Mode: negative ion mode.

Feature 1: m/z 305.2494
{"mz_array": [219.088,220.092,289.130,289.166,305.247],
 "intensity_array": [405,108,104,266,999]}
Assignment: Ion formula probably C20H33O2-. A better scan would help confirm this. The spectrum may be mixed. Elutes at 8.8 min.

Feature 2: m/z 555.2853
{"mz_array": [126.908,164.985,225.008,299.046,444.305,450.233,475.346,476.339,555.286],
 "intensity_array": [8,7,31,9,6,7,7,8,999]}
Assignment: Composition C25H47O11S-; not identified further. A better scan would help confirm this. Elutes at 7.0 min.

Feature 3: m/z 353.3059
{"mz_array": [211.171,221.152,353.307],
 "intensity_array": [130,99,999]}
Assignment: Composition C22H41O3-; not identified further. A better scan would help confirm this. Elutes at 8.6 min.
Annotated peaks: 211.171 C13H23O2-; 353.307 C22H41O3- (precursor)

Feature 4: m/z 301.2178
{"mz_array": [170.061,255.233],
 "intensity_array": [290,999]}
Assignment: Composition C20H29O2-; not identified further. A better scan would help confirm this. Much of the strong signal is not assigned to this ion. Elutes at 8.0 min.

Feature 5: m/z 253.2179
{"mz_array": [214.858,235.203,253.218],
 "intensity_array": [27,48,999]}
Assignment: Composition C16H29O2-; not identified further. A better scan would help confirm this. Elutes at 8.3 min.

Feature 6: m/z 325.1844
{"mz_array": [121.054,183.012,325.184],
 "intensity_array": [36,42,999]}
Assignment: Likely formula C18H30O3S ([M-H]-, ion C18H29O3S-). Likely class: Benzene and substituted derivatives. A better scan would help confirm this. Elutes at 7.1 min.
Annotated peaks: 183.012 C8H7O3S-; 325.184 C18H29O3S- (precursor)
Chance of each structure for C18H30O3S [M-H]-: Dodecylbenzenesulfonic acid, CCCCCCCCCCCCc1ccc(S(=O)(=O)O)cc1 (0.39); 4-dodecan-3-ylbenzenesulfonic acid, CCCCCCCCCC(CC)c1ccc(S(=O)(=O)O)cc1 (0.11); 2-dodecylbenzenesulfonic acid, CCCCCCCCCCCCc1ccccc1S(=O)(=O)O (0.08); 3-dodecylbenzenesulfonic acid, CCCCCCCCCCCCc1cccc(S(=O)(=O)O)c1 (0.04); something else (0.38)

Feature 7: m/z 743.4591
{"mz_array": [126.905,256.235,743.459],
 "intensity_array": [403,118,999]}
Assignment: Ion formula probably C39H67O13-. A better scan would help confirm this. Elutes at 9.0 min.

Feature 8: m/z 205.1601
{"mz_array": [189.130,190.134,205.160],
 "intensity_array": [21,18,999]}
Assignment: Composition C14H21O-; not identified further. A better scan would help confirm this. Elutes at 8.2 min.

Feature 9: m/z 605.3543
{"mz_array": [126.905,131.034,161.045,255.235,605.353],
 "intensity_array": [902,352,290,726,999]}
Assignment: Ion formula probably C30H53O12-. A better scan would help confirm this. Elutes at 7.2 min.

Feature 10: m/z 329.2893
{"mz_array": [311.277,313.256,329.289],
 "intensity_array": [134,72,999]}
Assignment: Ion formula probably C20H41OS-. A better scan would help confirm this. Elutes at 8.9 min.
Annotated peaks: 311.277 C20H39S- loss of H2O; 329.289 C20H41OS- (precursor)

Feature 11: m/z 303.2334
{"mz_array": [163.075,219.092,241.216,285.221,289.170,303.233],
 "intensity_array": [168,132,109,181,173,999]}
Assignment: Composition C20H31O2-; not identified further. A better scan would help confirm this. Elutes at 8.5 min.

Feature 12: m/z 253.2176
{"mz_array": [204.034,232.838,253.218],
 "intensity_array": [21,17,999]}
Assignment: Ion formula probably C16H29O2-. A better scan would help confirm this. Elutes at 8.3 min.

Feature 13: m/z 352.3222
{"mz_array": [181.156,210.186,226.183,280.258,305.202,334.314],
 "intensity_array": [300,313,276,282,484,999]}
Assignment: Composition C22H42NO2-; not identified further. A better scan would help confirm this. Elutes at 8.8 min.

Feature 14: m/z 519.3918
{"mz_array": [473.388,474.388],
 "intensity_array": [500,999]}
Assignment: Composition C28H55O8-; not identified further. A better scan would help confirm this. Elutes at 8.9 min.

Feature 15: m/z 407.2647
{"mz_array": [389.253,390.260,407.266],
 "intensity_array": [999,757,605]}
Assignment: Ion formula probably C20H39O8-. A better scan would help confirm this. Elutes at 8.7 min.

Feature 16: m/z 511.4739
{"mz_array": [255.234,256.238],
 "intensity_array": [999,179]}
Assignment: Composition C32H63O4-; not identified further. Elutes at 9.0 min.
Annotated peaks: 255.234 C16H31O2-

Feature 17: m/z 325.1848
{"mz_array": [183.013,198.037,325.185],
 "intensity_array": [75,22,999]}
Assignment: Tentatively Dodecylbenzenesulfonic acid, CCCCCCCCCCCCc1ccc(S(=O)(=O)O)cc1 or a related isomer (C18H30O3S, [M-H]-). Likely class: Benzene and substituted derivatives. A better scan would help confirm this. Elutes at 7.1 min.
Annotated peaks: 183.013 C8H7O3S-; 325.185 C18H29O3S- (precursor)
Chance of each structure for C18H30O3S [M-H]-: Dodecylbenzenesulfonic acid, CCCCCCCCCCCCc1ccc(S(=O)(=O)O)cc1 (0.30); 4-dodecan-3-ylbenzenesulfonic acid, CCCCCCCCCC(CC)c1ccc(S(=O)(=O)O)cc1 (0.08); 2-dodecylbenzenesulfonic acid, CCCCCCCCCCCCc1ccccc1S(=O)(=O)O (0.05); 4-(4,6,8-trimethylnonan-2-yl)benzenesulfonic acid, CC(C)CC(C)CC(C)CC(C)c1ccc(S(=O)(=O)O)cc1 (0.04); something else (0.53)

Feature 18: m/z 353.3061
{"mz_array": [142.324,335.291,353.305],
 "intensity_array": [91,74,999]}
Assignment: Composition C22H41O3-; not identified further. A better scan would help confirm this. Elutes at 8.5 min.

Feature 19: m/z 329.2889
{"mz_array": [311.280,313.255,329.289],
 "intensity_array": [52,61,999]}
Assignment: Ion formula probably C20H41OS-. A better scan would help confirm this. Elutes at 8.8 min.

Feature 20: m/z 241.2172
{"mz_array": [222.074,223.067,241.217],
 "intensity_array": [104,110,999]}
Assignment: Ion formula probably C15H29O2-. Elutes at 8.4 min.

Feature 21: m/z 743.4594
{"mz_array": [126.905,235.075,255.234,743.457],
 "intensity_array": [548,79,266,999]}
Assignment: Ion formula probably C39H67O13-. A better scan would help confirm this. Elutes at 9.0 min.

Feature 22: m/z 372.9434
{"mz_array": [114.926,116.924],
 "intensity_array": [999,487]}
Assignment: Reads as multiply charged ion. Another ion of the same compound would help confirm this. Elutes at 7.3 min.

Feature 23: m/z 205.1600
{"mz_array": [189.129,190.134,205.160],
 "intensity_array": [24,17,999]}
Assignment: [M-H]- of C14H22O; best candidate, uncertain: 2,4-di-tert-Butylphenol, CC(C)(C)c1ccc(O)c(C(C)(C)C)c1. Likely class: Benzene and substituted derivatives. Elutes at 8.3 min.
Annotated peaks: 189.129 C13H17O- loss of CH4; 205.160 C14H21O- (precursor)
Chance of each structure for C14H22O [M-H]-: 2,4-di-tert-Butylphenol, CC(C)(C)c1ccc(O)c(C(C)(C)C)c1 (0.54); 2,6-Di-tert-butylphenol, CC(C)(C)c1cccc(C(C)(C)C)c1O (0.09); 2,5-Di-tert-butylphenol, CC(C)(C)c1ccc(C(C)(C)C)c(O)c1 (0.06); something else (0.31)

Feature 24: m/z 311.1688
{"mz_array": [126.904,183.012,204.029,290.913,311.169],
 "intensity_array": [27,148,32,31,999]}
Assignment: Likely formula C17H28O3S ([M-H]-, ion C17H27O3S-). Likely class: Benzene and substituted derivatives. Elutes at 6.9 min.
Annotated peaks: 183.012 C8H7O3S-; 311.169 C17H27O3S- (precursor)
Chance of each structure for C17H28O3S [M-H]-: C11-LAS, CCCCCCC(CCCC)c1ccc(S(=O)(=O)O)cc1 (0.30); 4-undecan-3-ylbenzenesulfonic acid, CCCCCCCCC(CC)c1ccc(S(=O)(=O)O)cc1 (0.10); 4-undecylbenzenesulfonic acid, CCCCCCCCCCCc1ccc(S(=O)(=O)O)cc1 (0.06); something else (0.54)

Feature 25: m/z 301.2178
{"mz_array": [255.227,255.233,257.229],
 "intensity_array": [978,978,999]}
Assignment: Likely formula C20H30O2 ([M-H]-, ion C20H29O2-). Much of the strong signal is not assigned to this ion. Elutes at 8.0 min.

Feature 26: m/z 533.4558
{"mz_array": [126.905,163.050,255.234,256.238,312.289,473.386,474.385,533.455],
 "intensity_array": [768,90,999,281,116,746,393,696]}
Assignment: Composition C32H62NaO4-; not identified further. Another ion of the same compound would help confirm this. Much of the strong signal is not assigned to this ion. The spectrum may be mixed. Elutes at 9.0 min.

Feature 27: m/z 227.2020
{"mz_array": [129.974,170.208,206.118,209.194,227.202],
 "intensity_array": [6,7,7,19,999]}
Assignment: Likely formula C14H28O2 ([M-H]-, ion C14H27O2-). Elutes at 8.0 min.

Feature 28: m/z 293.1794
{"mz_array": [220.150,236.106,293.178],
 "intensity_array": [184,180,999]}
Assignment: Composition C14H29O4S-; not identified further. A better scan would help confirm this. Elutes at 7.2 min.
Chance of each structure for C14H30O4S [M-H]-: sodium-tetradecyl-sulfate, CCCCC(CC)CCC(CC(C)C)OS(=O)(=O)O (0.31); Myristyl sulfate, CCCCCCCCCCCCCCOS(=O)(=O)O (0.05); something else (0.64)

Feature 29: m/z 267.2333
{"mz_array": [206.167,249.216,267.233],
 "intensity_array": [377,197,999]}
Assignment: Tentatively the lipid FA 17:1 (C17H32O2, [M-H]-). Elutes at 8.8 min.
Annotated peaks: 206.167 C14H22O-•; 267.233 C17H31O2- (precursor)

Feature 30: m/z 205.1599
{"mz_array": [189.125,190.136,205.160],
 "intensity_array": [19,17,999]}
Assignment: Composition C14H21O-; not identified further. A better scan would help confirm this. Elutes at 8.3 min.

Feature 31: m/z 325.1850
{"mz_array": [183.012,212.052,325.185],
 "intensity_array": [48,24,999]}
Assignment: Likely formula C18H30O3S ([M-H]-, ion C18H29O3S-). Likely class: Benzene and substituted derivatives. A better scan would help confirm this. Elutes at 7.2 min.
Annotated peaks: 183.012 C8H7O3S-; 325.185 C18H29O3S- (precursor)
Chance of each structure for C18H30O3S [M-H]-: 4-dodecan-3-ylbenzenesulfonic acid, CCCCCCCCCC(CC)c1ccc(S(=O)(=O)O)cc1 (0.17); 4-dodecan-2-ylbenzenesulfonic acid, CCCCCCCCCCC(C)c1ccc(S(=O)(=O)O)cc1 (0.07); Dodecylbenzenesulfonic acid, CCCCCCCCCCCCc1ccc(S(=O)(=O)O)cc1 (0.05); something else (0.71)

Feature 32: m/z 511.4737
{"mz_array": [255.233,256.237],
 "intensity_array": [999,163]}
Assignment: Composition C32H63O4-; not identified further. Elutes at 9.0 min.
Annotated peaks: 255.233 C16H31O2-

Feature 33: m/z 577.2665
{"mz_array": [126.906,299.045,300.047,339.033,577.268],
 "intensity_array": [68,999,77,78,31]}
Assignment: Tentatively the lipid SQMG 16:0 (C25H48O11S, [M+Na-2H]-). Another ion of the same compound would help confirm this. Elutes at 7.0 min.
Annotated peaks: 299.045 C9H15O9S-; 577.268 C25H46NaO11S- (precursor)

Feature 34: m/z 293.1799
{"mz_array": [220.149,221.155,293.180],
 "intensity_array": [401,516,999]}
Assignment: Composition C14H29O4S-; not identified further. A better scan would help confirm this. Elutes at 7.2 min.
Annotated peaks: 221.155 C14H21O2- loss of H8O2S; 293.180 C14H29O4S- (precursor)
Chance of each structure for C14H30O4S [M-H]-: sodium-tetradecyl-sulfate, CCCCC(CC)CCC(CC(C)C)OS(=O)(=O)O (0.31); Myristyl sulfate, CCCCCCCCCCCCCCOS(=O)(=O)O (0.05); something else (0.64)

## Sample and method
Source: Asparagopsis taxiformis
Mass spectrometer: Bruker timsTOF
Time: Winter
Extract: crude extract
Sampling year: 2022
Material: gametophyte thalli
Sample: fractiontype: Crude; chromatography: Reversed phase; Phenomenex Kinetex C18 (50 x 2.1mm,1.7um)
Title: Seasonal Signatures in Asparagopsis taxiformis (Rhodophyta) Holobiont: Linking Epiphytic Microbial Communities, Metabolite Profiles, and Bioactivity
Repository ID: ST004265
